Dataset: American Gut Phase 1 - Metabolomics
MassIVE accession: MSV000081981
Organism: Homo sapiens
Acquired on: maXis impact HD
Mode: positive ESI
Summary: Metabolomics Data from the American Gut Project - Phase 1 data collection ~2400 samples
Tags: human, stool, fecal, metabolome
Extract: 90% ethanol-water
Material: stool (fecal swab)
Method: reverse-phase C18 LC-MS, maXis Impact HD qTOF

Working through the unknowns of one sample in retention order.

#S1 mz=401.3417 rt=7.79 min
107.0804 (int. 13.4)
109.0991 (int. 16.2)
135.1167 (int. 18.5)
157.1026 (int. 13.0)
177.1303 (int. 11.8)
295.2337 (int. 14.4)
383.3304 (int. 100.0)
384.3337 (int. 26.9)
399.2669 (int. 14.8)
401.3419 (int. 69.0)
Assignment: Mass differences fit H2O to 383.3304. Ranked ion formulas (unconfirmed): C27H45O2+ (score 0.67, explains 23%). Assuming C27H45O2+: fragment formulas: 383.3304 C27H43O+, 135.1167 C10H15+.

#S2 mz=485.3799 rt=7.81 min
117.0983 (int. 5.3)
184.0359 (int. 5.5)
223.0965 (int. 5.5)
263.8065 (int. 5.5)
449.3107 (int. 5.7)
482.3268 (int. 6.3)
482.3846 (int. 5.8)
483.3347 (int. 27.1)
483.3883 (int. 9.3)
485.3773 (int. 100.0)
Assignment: Tentative composition C28H53O6+. This scan alone may not settle the call.

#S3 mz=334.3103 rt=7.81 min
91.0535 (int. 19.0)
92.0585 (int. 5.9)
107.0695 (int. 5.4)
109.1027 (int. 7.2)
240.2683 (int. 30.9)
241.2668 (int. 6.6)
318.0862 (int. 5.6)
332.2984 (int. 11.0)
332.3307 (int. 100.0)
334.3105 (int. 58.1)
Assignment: Tentative composition C22H40NO+. This scan alone may not settle the call.

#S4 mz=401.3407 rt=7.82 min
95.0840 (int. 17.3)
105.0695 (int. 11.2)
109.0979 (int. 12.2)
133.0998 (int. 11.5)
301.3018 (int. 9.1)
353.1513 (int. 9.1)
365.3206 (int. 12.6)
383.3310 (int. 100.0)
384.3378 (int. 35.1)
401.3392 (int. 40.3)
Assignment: Ion formula C27H45O2+; adduct and structure open.

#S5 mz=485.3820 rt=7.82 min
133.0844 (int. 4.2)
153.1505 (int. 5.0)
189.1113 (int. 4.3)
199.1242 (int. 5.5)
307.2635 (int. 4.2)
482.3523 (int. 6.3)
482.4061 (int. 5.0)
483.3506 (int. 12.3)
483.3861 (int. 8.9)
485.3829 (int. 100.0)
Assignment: Tentative composition C28H53O6+. This scan alone may not settle the call.

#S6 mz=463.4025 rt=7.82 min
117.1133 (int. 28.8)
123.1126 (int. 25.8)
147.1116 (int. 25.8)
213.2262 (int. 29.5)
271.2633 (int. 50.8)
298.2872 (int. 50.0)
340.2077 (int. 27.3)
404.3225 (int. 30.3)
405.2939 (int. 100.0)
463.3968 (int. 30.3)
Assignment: By mass alone: 147.1116 C6H15N2O2+, 117.1133 C4H13N4+.

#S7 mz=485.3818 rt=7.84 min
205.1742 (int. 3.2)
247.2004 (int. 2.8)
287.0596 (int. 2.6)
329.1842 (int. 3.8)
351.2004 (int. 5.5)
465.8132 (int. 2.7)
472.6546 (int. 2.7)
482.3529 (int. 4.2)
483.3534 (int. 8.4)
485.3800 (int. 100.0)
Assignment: Tentative composition C28H53O6+. This scan alone may not settle the call.

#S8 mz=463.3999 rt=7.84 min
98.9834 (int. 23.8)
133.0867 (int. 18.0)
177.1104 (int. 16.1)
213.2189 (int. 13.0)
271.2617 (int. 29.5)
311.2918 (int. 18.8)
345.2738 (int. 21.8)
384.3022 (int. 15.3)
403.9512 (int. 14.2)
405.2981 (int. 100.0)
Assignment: Tentative composition C26H55O6+. This scan alone may not settle the call. Some main peaks are unassigned, so the spectrum may be mixed.

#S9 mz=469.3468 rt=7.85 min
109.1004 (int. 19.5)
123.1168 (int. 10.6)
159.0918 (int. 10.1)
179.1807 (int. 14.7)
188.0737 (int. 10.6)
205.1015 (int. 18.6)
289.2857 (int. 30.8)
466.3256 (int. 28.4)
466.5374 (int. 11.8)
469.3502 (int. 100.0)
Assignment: By mass alone: 123.1168 C9H15+, 109.1004 C8H13+.

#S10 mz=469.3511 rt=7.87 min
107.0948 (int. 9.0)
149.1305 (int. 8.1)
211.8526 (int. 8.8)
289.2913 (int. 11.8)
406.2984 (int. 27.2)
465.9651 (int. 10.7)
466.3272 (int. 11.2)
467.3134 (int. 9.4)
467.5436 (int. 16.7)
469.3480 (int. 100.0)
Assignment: Tentative composition C27H49O6+. This scan alone may not settle the call.

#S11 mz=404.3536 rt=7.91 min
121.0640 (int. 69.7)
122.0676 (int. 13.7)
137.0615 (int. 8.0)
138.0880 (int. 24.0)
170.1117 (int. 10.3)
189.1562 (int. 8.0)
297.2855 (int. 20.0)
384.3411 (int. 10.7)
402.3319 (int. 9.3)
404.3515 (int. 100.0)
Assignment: Ion formula C26H46NO2+; adduct and structure open. This scan alone may not settle the call.

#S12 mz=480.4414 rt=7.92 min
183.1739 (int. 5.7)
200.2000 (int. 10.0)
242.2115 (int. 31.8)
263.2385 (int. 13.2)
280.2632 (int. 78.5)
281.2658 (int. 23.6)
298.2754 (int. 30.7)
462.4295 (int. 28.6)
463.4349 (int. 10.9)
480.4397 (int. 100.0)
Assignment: Ion C30H58NO3+, likely [M+H]+ of C30H57NO3; structure open.
Peaks:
  480.4397 = C30H58NO3+ precursor
  462.4295 = C30H56NO2+ loss of H2O
  280.2632 = C18H34NO+
  200.2000 = C12H26NO+
  183.1739 = C12H23O+

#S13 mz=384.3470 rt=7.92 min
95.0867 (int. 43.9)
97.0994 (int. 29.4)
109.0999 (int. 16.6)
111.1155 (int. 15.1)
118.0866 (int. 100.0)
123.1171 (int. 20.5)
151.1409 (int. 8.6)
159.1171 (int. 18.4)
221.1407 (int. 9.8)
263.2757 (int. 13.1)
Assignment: Ion formula C23H46NO3+; adduct and structure open.

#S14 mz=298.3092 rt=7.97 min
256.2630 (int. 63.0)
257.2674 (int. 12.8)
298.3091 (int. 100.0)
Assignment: Ion C19H40NO+, likely [M+H]+ of C19H39NO; structure open. This scan alone may not settle the call.
Peaks:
  298.3091 = C19H40NO+ precursor
  256.2630 = C16H34NO+ loss of C3H6
Chance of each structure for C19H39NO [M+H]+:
  Hexadecanoic acid propylamide, CCCCCCCCCCCCCCCC(=O)NCCC, p=0.26
  Palmitoylisopropylamide, CCCCCCCCCCCCCCCC(=O)NC(C)C, p=0.06
  other, p=0.68

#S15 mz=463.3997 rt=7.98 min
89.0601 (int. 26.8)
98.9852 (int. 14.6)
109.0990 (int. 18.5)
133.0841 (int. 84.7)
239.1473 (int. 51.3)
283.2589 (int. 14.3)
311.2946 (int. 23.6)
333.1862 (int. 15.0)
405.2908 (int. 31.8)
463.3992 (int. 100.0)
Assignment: Ion C26H55O6+, likely [M+H]+ of C26H54O6; structure open. Some main peaks are unassigned, so the spectrum may be mixed.

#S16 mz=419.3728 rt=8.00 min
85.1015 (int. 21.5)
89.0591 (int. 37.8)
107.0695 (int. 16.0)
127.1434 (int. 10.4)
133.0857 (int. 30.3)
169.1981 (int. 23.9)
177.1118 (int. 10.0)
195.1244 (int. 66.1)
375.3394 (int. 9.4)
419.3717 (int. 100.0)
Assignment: Ion C24H51O5+, likely [M+H]+ of C24H50O5; structure open.

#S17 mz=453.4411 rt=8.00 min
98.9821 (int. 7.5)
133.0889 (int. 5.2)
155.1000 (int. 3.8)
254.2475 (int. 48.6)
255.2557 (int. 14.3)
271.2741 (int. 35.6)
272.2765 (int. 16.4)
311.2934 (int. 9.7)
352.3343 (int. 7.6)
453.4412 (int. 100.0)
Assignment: Ion C28H57N2O2+, likely [M+H]+ of C28H56N2O2; structure open. Likely class: Fatty Acyls.
Peaks:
  453.4412 = C28H57N2O2+ precursor
  311.2934 = C20H39O2+
  271.2741 = C16H35N2O+
  254.2475 = C16H32NO+
Chance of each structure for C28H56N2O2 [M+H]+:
  N-[4-(dodecanoylamino)butyl]dodecanamide, CCCCCCCCCCCC(=O)NCCCCNC(=O)CCCCCCCCCCC, p=0.31
  16-(dodecanoylamino)hexadecanamide, CCCCCCCCCCCC(=O)NCCCCCCCCCCCCCCCC(N)=O, p=0.15
  other, p=0.54

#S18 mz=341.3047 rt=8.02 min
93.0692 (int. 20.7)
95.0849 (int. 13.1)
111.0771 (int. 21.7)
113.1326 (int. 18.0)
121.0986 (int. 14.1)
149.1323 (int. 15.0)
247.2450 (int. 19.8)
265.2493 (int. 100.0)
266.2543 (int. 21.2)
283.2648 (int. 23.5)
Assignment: Ion formula C21H41O3+; adduct and structure open.

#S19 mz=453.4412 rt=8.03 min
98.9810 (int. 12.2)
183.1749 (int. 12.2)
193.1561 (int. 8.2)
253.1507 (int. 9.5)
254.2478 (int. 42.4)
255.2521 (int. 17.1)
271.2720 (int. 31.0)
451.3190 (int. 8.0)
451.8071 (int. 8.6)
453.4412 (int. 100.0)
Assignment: Tentative composition C28H57N2O2+.

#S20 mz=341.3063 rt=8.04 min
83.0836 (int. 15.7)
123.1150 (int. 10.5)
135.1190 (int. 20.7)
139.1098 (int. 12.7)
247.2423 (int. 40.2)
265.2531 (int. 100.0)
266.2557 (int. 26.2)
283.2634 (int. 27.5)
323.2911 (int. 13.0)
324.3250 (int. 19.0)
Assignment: Ion formula C21H41O3+; adduct and structure open. This scan alone may not settle the call.

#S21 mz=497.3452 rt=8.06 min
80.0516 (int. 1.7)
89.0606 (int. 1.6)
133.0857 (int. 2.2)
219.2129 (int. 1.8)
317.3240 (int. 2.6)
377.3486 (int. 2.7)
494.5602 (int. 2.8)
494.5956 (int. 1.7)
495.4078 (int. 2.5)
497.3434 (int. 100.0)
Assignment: Tentative composition C28H49O7+. This scan alone may not settle the call.

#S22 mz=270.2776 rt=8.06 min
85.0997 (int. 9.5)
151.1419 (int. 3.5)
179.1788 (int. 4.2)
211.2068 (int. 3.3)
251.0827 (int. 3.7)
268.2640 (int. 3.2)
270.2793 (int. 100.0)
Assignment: Ion formula C17H36NO+; adduct and structure open. This scan alone may not settle the call.

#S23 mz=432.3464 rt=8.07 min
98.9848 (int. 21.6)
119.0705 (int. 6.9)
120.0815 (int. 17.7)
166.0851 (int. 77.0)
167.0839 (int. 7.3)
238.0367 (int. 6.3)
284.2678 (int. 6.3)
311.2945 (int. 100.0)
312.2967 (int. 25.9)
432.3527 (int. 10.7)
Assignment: Ion C27H46NO3+, likely [M+H]+ of C27H45NO3; structure open. This scan alone may not settle the call.
Peaks:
  311.2945 = C20H39O2+
  167.0839 = C13H11+
  166.0851 = C9H12NO2+
  119.0705 = C5H11O3+
Chance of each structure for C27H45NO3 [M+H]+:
  Cc1cc(O)c(N=O)c2c1OC(C)(CCCC(C)CCCC(C)CCCC(C)C)CC2, p=0.09
  N-Stearoyl phenylalanine, CCCCCCCCCCCCCCCCCC(=O)NC(Cc1ccccc1)C(=O)O, p=0.03
  other, p=0.88

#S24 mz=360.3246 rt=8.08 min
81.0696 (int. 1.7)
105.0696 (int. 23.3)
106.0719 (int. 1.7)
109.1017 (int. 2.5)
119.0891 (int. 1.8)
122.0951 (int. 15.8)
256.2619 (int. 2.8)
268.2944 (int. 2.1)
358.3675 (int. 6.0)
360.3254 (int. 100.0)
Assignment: Ion C24H42NO+, likely [M+H]+ of C24H41NO; structure open. This scan alone may not settle the call.
Peaks:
  360.3254 = C24H42NO+ precursor
  256.2619 = C16H34NO+
  122.0951 = C8H12N+
  105.0696 = C8H9+
  81.0696 = C6H9+

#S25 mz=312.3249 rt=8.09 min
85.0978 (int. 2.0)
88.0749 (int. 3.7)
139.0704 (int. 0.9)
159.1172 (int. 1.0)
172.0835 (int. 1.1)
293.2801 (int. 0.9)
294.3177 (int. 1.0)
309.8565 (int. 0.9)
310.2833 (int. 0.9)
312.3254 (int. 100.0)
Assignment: Tentative composition C20H42NO+.

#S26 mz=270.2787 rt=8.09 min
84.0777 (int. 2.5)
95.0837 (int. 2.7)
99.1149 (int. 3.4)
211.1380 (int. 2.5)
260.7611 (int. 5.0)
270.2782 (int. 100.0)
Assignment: Tentative composition C17H36NO+.

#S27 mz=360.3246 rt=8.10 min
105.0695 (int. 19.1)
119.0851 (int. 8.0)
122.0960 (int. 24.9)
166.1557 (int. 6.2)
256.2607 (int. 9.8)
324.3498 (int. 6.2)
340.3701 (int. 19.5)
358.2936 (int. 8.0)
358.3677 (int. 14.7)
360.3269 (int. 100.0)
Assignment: By mass alone: 122.0960 C8H12N+, 119.0851 C9H11+, 105.0695 C8H9+.

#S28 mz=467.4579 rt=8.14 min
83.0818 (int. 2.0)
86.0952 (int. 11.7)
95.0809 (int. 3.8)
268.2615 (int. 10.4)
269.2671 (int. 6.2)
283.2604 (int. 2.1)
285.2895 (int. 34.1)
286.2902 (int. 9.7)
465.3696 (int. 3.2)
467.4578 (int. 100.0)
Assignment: By mass alone: 86.0952 C5H12N+. Ranked ion formulas (unconfirmed): C29H59N2O2+ (score 0.20, explains 42%).

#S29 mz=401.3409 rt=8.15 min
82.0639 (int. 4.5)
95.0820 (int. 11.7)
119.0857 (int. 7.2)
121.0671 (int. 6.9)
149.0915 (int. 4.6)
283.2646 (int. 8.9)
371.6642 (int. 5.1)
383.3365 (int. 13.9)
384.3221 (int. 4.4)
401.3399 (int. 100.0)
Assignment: Tentative composition C27H45O2+.

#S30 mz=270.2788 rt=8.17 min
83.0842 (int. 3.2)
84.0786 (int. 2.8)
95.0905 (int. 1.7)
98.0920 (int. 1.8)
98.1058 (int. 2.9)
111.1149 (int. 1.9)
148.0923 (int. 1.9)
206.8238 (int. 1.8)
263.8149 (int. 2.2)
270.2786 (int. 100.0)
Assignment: Tentative composition C17H36NO+.

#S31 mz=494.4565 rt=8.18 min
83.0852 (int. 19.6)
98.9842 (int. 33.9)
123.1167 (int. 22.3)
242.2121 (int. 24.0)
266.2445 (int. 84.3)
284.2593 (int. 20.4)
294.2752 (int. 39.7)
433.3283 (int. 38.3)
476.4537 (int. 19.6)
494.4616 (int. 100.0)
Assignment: By mass alone: 123.1167 C9H15+, 83.0852 C6H11+.

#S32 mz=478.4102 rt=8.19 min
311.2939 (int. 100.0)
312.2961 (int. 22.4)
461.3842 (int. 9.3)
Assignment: Ion formula C26H56NO6+; adduct and structure open. Some main peaks are unassigned, so the spectrum may be mixed.

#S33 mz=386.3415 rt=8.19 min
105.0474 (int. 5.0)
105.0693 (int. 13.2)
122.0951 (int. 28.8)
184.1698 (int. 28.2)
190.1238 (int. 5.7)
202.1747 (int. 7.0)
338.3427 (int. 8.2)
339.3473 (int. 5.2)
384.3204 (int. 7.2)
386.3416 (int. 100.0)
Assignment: Ion C26H44NO+, likely [M+H]+ of C26H43NO; structure open.

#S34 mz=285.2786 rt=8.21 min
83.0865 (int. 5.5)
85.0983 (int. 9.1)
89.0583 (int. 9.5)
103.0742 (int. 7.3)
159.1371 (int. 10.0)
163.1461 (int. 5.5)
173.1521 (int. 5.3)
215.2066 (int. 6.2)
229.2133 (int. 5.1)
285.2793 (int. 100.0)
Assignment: By mass alone: 89.0583 C4H9O2+.
